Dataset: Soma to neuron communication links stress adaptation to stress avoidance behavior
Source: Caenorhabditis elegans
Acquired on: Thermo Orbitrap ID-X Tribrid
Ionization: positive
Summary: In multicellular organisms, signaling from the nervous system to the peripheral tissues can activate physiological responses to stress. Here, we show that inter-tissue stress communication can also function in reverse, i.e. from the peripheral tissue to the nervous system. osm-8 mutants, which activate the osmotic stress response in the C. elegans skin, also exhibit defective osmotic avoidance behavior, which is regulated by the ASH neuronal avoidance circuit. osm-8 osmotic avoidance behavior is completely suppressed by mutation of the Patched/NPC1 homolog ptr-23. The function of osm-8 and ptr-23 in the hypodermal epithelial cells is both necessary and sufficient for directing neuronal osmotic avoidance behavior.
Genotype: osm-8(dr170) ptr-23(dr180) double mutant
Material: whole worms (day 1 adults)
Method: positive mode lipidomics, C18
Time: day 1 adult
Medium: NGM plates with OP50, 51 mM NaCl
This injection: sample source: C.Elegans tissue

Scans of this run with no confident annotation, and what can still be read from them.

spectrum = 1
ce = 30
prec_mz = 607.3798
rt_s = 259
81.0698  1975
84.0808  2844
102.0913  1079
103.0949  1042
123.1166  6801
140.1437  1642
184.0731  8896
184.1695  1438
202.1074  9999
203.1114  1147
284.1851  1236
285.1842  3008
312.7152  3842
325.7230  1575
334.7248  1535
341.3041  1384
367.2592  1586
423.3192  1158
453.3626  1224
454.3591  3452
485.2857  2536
Small ions: 123.1166 C9H15+, 102.0913 C5H12NO+, 84.0808 C5H10N+, 81.0698 C6H9+. Possible markers: 84.0808 (lysine or pipecolate immonium). Formula: undetermined. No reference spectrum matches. The spectrum may be mixed.

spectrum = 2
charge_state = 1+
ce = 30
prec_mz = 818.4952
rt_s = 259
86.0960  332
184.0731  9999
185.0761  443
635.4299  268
Tentative composition C43H74NNaO10P+. This ion alone may not settle the call. The spectrum may be mixed.

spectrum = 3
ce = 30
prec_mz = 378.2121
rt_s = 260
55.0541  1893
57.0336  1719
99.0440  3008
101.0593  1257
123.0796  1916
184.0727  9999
Small ions: 101.0593 C5H9O2+, 99.0440 C5H7O2+, 57.0336 C3H5O+, 55.0541 C4H7+. Formula: undetermined. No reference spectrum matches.

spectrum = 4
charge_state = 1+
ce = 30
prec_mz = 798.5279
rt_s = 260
84.0806  243
86.0964  338
184.0732  9999 = C5H15NO4P+
185.0762  360
798.5187  202 = C43H77NO10P+ (precursor)
Tentative composition C43H77NO10P+.

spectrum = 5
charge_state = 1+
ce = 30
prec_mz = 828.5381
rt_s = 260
184.0731  9999 = C5H15NO4P+
185.0764  240
828.5347  461 = C44H79NO11P+ (precursor)
[M+H]+ of C44H78NO11P; a weak lead is CCCCCC=CCC1C(=CC2OC2CCCC(=O)OC(COC(=O)CCCCCCCCCCCCCCC)COP(=O)([O-])OCC[N+](C)(C)C)C(=O)CC1O or something close to it. Class: Glycerophospholipids.
Possible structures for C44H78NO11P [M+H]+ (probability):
  CCCCCC=CCC1C(=CC2OC2CCCC(=O)OC(COC(=O)CCCCCCCCCCCCCCC)COP(=O)([O-])OCC[N+](C)(C)C)C(=O)CC1O, p=0.41
  CCCCCCC=CCCCCCCCC(=O)OCC(COP(=O)([O-])OCC[N+](C)(C)C)OC(=O)CCCC=CCC1C(=O)CC(O)C1C=CC(O)CCCCC, p=0.03
  none of these, p=0.56

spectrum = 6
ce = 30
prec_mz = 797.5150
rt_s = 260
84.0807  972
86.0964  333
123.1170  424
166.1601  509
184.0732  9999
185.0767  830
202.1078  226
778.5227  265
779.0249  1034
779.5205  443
A weak lead: PS 37:5, C43H74NO10P, [M+H]+. The selected precursor is its M+1 isotope peak.

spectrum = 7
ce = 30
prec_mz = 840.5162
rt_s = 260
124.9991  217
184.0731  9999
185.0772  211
Tentative composition C46H76NNaO9P+. Class: Glycerophospholipids. This ion alone may not settle the call. The spectrum may be mixed.

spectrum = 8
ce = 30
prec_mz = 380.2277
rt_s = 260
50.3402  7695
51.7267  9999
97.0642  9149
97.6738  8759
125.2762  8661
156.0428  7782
Tentative composition C17H34NO8+. This ion alone may not settle the call. Some main peaks are unassigned, so the spectrum may be mixed.

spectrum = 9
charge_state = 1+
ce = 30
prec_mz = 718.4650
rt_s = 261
86.0964  251
184.0731  9999 = C5H15NO4P+
Tentative composition C37H69NO10P+. This ion alone may not settle the call.

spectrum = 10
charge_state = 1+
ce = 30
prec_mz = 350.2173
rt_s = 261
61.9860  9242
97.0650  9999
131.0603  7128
Tentative composition C16H32NO7+. This ion alone may not settle the call.

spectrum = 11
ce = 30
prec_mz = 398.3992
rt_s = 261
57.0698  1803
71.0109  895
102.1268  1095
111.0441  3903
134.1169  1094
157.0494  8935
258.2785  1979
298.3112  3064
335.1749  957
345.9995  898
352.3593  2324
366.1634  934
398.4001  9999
Tentative composition C25H52NO2+. The spectrum may be mixed.

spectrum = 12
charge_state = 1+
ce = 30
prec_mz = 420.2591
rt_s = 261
56.2308  6528
99.0440  9999 = C5H7O2+
151.0173  6171
Tentative composition C20H38NO8+. This scan alone may not settle the call.

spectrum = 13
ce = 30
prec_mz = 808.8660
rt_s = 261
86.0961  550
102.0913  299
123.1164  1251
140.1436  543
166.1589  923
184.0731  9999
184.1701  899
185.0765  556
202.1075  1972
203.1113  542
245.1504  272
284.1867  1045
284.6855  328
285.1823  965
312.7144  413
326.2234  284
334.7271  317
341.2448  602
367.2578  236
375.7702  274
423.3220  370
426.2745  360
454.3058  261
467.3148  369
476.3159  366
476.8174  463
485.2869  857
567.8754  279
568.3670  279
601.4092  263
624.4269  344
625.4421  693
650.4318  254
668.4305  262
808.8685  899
Small ions: 166.1589 C11H20N+, 123.1164 C9H15+, 86.0961 C5H12N+. Formula: undetermined. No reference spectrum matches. The spectrum may be mixed.

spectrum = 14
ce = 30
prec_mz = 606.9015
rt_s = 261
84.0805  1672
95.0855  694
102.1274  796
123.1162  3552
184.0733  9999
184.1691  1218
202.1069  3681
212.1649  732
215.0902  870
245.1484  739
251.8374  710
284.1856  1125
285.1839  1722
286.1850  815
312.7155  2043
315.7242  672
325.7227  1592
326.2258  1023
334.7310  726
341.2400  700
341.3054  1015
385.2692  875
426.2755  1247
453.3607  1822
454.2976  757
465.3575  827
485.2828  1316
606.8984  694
Small ions: 123.1162 C9H15+, 102.1274 C6H16N+, 95.0855 C7H11+, 84.0805 C5H10N+. Possible markers: 84.0805 (lysine or pipecolate immonium). Formula: undetermined. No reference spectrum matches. The spectrum may be mixed.

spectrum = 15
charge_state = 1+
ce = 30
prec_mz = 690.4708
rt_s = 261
77.0803  234
184.0523  551
184.0730  9999 = C5H15NO4P+
185.0773  323
517.3894  277
A weak lead: PS 30:0, C36H70NO10P, [M+H-H2O]+.
